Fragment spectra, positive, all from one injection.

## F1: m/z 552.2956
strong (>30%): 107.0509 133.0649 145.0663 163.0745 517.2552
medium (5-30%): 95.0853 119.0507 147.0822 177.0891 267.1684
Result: Fragments with one fitting formula: 95.0853 C7H11+. tR 9.4 min.

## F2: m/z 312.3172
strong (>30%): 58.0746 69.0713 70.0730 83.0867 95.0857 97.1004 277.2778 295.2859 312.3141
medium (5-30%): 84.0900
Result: Fragments with one fitting formula: 97.1004 C7H13+, 95.0857 C7H11+, 83.0867 C6H11+, 69.0713 C5H9+. tR 9.3 min.

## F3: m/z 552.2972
strong (>30%): 133.0653 [C9H9O+] 145.0659 [C10H9O+] 163.0753 [C10H11O2+] 552.2943 [precursor]
medium (5-30%): 91.0547 [C7H7+] 105.0701 [C8H9+] 107.0489 [C7H7O+] 147.0848 189.0896 517.2546
Result: Tentative composition C32H42NO7+. Confidence 0.80. tR 9.5 min.

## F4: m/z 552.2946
strong (>30%): 107.0502 [C7H7O+] 133.0662 [C9H9O+] 145.0661 [C10H9O+] 147.0807 [C10H11O+] 163.0750 [C10H11O2+] 193.0904 [C14H11N+•] 282.2806 307.1362 325.1514 [C16H23NO6+•] 552.2958 [precursor]
Result: Tentative composition C32H42NO7+. Confidence 0.80. tR 9.2 min.

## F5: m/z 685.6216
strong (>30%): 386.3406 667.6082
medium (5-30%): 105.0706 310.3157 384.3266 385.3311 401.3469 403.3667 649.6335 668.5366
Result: Tentative composition C44H81N2O3+. A better scan would help confirm this. tR 9.5 min.

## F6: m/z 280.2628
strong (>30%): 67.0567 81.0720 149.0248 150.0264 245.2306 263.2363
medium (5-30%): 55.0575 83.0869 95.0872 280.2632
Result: Tentative composition C18H34NO+. A better scan would help confirm this. Some main peaks are unassigned, so the spectrum may be mixed. tR 9.5 min.

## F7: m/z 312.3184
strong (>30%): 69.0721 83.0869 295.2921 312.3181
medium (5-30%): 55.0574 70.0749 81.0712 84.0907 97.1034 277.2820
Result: Precursor loses NH3 to 295.2921, H2O + NH3 to 277.2820. Fragments with one fitting formula: 83.0869 C6H11+, 81.0712 C6H9+. tR 9.3 min.

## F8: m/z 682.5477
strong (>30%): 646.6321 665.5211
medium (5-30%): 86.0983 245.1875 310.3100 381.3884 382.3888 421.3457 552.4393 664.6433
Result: Tentative composition C37H72N5O6+. Another ion of the same compound would help confirm this. tR 9.4 min.

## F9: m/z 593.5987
strong (>30%): 284.2933 [C18H38NO+] 310.3091 [C20H40NO+]
medium (5-30%): 83.0872 97.1021 [C7H13+] 135.1173 [C10H15+] 275.2732 [C20H35+] 293.2834 [C20H37O+]
weak (<5%): 95.0867 [C7H11+] 149.1332 [C11H17+] 311.3145
Result: Tentative composition C38H77N2O2+. Confidence 0.86. tR 9.3 min.

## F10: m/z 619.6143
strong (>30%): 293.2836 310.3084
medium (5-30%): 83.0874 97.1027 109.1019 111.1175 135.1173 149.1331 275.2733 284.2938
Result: Ion formula C40H79N2O2+; adduct and structure open. tR 9.3 min.

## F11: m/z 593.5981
strong (>30%): 284.2939 [C18H38NO+] 310.3101 [C20H40NO+]
medium (5-30%): 275.2729 [C20H35+] 285.2992 293.2839 [C20H37O+]
weak (<5%): 83.0871 95.0867 97.1026 135.1172 149.1326
Result: Tentative composition C38H77N2O2+. Confidence 0.86. tR 9.4 min.

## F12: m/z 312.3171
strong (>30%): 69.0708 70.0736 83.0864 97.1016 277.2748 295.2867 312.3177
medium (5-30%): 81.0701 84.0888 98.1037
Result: Fragments with one fitting formula: 97.1016 C7H13+, 83.0864 C6H11+, 81.0701 C6H9+, 69.0708 C5H9+. tR 9.4 min.

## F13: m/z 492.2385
strong (>30%): 105.0699 [C8H9+] 133.0645 [C9H9O+] 163.0779 325.1341 [C19H19NO4+•] 492.2410 [precursor]
medium (5-30%): 107.0484 [C7H7O+] 121.0638 [C8H9O+] 145.0627 189.0919 [C12H13O2+] 441.3978
Result: Ion formula C29H34NO6+; adduct and structure open. Confidence 0.99. tR 9.2 min.

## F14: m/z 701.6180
strong (>30%): 384.3245 401.3514 665.5945 [C44H77N2O2+ (loss of 2 H2O)] 683.6047 701.6154 [precursor]
medium (5-30%): 131.0861 [C10H11+] 355.2991 367.3003 [C26H39O+] 385.3290 666.6066 [C44H78N2O2+•]
Result: Tentatively CCCCCCC(O)CCCCCCCCCCC(=O)NCc1cccc(CNC(=O)CCCCCCCCCCC(O)CCCCCC)c1 or a related isomer (C44H80N2O4, [M+H]+). Class: Fatty Acyls. Confidence 0.55. tR 9.2 min.
Chance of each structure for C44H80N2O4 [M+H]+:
- CCCCCCC(O)CCCCCCCCCCC(=O)NCc1cccc(CNC(=O)CCCCCCCCCCC(O)CCCCCC)c1, p=0.55
- CCCCCCC(O)CCCCCCCCCCC(=O)NCc1ccc(CNC(=O)CCCCCCCCCCC(O)CCCCCC)cc1, p=0.05
- other, p=0.40

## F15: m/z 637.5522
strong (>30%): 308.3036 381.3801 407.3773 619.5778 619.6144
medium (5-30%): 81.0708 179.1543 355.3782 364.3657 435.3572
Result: Fragments with one fitting formula: 81.0708 C6H9+. tR 9.4 min.

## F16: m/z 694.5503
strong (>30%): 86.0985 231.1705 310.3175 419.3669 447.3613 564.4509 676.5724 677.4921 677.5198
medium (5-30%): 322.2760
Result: Unknown. tR 9.4 min.

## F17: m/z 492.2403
strong (>30%): 133.0658 [C9H9O+] 145.0660 [C10H9O+] 163.0757 [C10H11O2+] 492.2375 [precursor]
medium (5-30%): 105.0698 [C8H9+] 107.0505 [C7H7O+] 121.0651 [C8H9O+] 159.0826 189.0885 325.1413
Result: C29H34NO6+; most likely C29H30O6 as [M+NH4]+. No structure assigned. Confidence 0.94. tR 9.5 min.
Chance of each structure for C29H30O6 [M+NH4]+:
- c1ccc(OCC2CO2)c(Cc2cccc(Cc3ccccc3OCC3CO3)c2OCC2CO2)c1, p=0.09
- CC(c1ccc(OCC2CO2)cc1)(c1ccc(OCC2CO2)cc1)c1ccc(OCC2CO2)cc1, p=0.06
- c1cc(OCC2CO2)ccc1Cc1ccc(Cc2ccc(OCC3CO3)cc2)c(OCC2CO2)c1, p=0.04
- other, p=0.81

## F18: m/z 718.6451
strong (>30%): 665.5967 [C44H77N2O2+ (loss of 2 H2O + NH3)] 701.6170 [C44H81N2O4+ (loss of NH3)]
medium (5-30%): 384.3261 401.3517 [C26H45N2O+] 683.6045
weak (<5%): 355.3010 372.3257 664.5753 666.6074 682.5988
Result: C44H84N3O4+; most likely C44H80N2O4 as [M+NH4]+. No structure assigned. Confidence 0.72. tR 9.2 min.
Chance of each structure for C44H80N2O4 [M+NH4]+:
- CCCCCCC(O)CCCCCCCCCCC(=O)NCc1cccc(CNC(=O)CCCCCCCCCCC(O)CCCCCC)c1, p=0.30
- CCCCCCC(O)CCCCCCCCCCC(=O)NCc1ccc(CNC(=O)CCCCCCCCCCC(O)CCCCCC)cc1, p=0.08
- other, p=0.62

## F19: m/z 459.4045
strong (>30%): 441.3930 [C27H53O4+ (loss of H2O)]
medium (5-30%): 69.0717 71.0873 83.0868 [C6H11+] 95.0859 [C7H11+] 121.1023 [C9H13+] 135.1167 [C10H15+] 331.3394 [C24H43+ (loss of C3H12O5)] 349.3461 [C24H45O+ (loss of C3H10O4)] 423.3828 [C27H51O3+ (loss of 2 H2O)]
Result: Probably MG 24:0;O, C27H54O5, as [M+H]+. Confidence 0.70. tR 9.2 min.

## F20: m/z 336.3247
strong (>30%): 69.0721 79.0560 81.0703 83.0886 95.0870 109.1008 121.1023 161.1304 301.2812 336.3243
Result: Tentative composition C22H42NO+. A better scan would help confirm this. tR 9.5 min.

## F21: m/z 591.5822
strong (>30%): 282.2800 [C18H36NO+] 310.3123 [C20H40NO+]
medium (5-30%): 83.0876 97.1031 163.1484 [C12H19+] 247.2421 [C18H31+] 265.2530 [C18H33O+] 275.2756 [C20H35+] 293.2848 [C20H37O+] 411.3609
Result: Tentative composition C38H75N2O2+. Confidence 0.68. tR 9.3 min.

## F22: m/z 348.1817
strong (>30%): 105.0708 [C8H9+] 107.0496 [C7H7O+] 121.0646 [C8H9O+] 133.0631 163.0763 [C10H11O2+ (loss of C9H15NO3)]
medium (5-30%): 79.0538 [C6H7+] 91.0538 [C7H7+] 135.0741 147.0797 [C10H11O+] 181.0837
Result: C19H26NO5+; most likely C19H22O5 as [M+NH4]+. No structure assigned. Confidence 0.73. tR 9.4 min.
Chance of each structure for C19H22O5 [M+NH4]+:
- OCC(O)COc1ccc(Cc2ccc(OCC3CO3)cc2)cc1, p=0.18
- OCC(O)COc1ccccc1Cc1ccccc1OCC1CO1, p=0.06
- OCC(O)COc1ccccc1Cc1ccc(OCC2CO2)cc1, p=0.05
- other, p=0.71

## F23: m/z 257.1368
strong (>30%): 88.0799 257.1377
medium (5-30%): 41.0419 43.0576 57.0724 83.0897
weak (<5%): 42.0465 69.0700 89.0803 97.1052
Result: Tentative composition C11H22NaO5+. Another ion of the same compound would help confirm this. tR 9.2 min.

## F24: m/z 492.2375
strong (>30%): 105.0695 [C8H9+] 107.0500 [C7H7O+] 133.0647 [C9H9O+] 163.0758 [C10H11O2+] 492.2426 [precursor]
medium (5-30%): 121.0641 [C8H9O+] 145.0653 [C10H9O+] 147.0780 159.0824 457.1953
Result: C29H34NO6+; most likely C29H30O6 as [M+NH4]+. No structure assigned. Confidence 0.94. tR 9.2 min.
Chance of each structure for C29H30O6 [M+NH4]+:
- c1ccc(OCC2CO2)c(Cc2cccc(Cc3ccccc3OCC3CO3)c2OCC2CO2)c1, p=0.09
- CC(c1ccc(OCC2CO2)cc1)(c1ccc(OCC2CO2)cc1)c1ccc(OCC2CO2)cc1, p=0.06
- c1cc(OCC2CO2)ccc1Cc1ccc(Cc2ccc(OCC3CO3)cc2)c(OCC2CO2)c1, p=0.04
- other, p=0.81

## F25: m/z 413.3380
strong (>30%): 301.1356 395.3305 [C23H43N2O3+ (loss of H2O)]
medium (5-30%): 69.0730 95.0853 [C7H11+] 135.1143 [C5H15N2O2+] 173.0989 175.1102 191.1200 233.2253 [C17H29+ (loss of C6H16N2O4)] 271.2266 [C16H31O3+ (loss of C7H14N2O)]
Result: Tentative composition C23H45N2O4+. Confidence 0.63. tR 9.5 min.

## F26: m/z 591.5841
strong (>30%): 282.2797 [C18H36NO+] 310.3113 [C20H40NO+]
medium (5-30%): 83.0878 97.1026 [C7H13+] 135.1201 247.2434 [C18H31+] 265.2534 [C18H33O+] 275.2749 [C20H35+] 293.2841 [C20H37O+] 411.3617
Result: Tentative composition C38H75N2O2+. Confidence 0.68. tR 9.3 min.

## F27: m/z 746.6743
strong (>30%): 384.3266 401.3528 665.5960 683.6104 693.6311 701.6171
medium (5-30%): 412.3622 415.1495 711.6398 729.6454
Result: Formula candidates: C46H88N3O4+, score 0.14. Precursor loses NH3 to 729.6454, C2H7N to 701.6171. tR 9.5 min.

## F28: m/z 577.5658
strong (>30%): 282.2787 [C18H36NO+] 296.2971 [C19H38NO+]
medium (5-30%): 97.1025 [C7H13+] 135.1165 [C10H15+] 149.1325 [C11H17+] 247.2411 [C18H31+] 261.2497 265.2544 [C18H33O+] 279.2656 559.4124
Result: Tentative composition C37H73N2O2+. Confidence 0.54. tR 9.2 min.

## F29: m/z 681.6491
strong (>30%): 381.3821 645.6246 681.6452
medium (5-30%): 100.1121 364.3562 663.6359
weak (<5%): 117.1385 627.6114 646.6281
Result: Precursor loses H2O to 663.6359. Fragments with one fitting formula: 100.1121 C6H14N+. tR 9.2 min.

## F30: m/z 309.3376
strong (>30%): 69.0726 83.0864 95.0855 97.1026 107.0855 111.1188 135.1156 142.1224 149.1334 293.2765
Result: Fragments with one fitting formula: 107.0855 C8H11+, 97.1026 C7H13+, 95.0855 C7H11+, 83.0864 C6H11+. tR 9.4 min.

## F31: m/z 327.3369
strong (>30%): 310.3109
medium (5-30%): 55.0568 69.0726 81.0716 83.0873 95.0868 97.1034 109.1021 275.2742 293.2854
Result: Tentative composition C20H43N2O+. The call may need more than this one scan. Some main peaks are unassigned, so the spectrum may be mixed. tR 9.4 min.

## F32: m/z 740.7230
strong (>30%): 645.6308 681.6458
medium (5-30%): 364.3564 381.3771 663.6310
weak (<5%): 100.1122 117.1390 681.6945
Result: Formula candidates: C50H94NO2+, score 0.23. tR 9.2 min.

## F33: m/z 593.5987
strong (>30%): 284.2950 [C18H38NO+] 310.3109 [C20H40NO+]
medium (5-30%): 275.2746 [C20H35+] 293.2850 [C20H37O+]
weak (<5%): 83.0874 95.0869 97.1025 135.1179 149.1330 311.3172
Result: Tentative composition C38H77N2O2+. Confidence 0.86. tR 9.3 min.

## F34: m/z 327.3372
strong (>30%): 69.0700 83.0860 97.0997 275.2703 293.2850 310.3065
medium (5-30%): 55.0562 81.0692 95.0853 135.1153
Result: Tentative composition C20H43N2O+. The call may need more than this one scan. tR 9.4 min.

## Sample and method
Source given for the study: unidentified soil organisms
Acquired on: TripleTOF 5600
Sample: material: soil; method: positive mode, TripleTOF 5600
Dataset: Nitrogen deposition soil samples
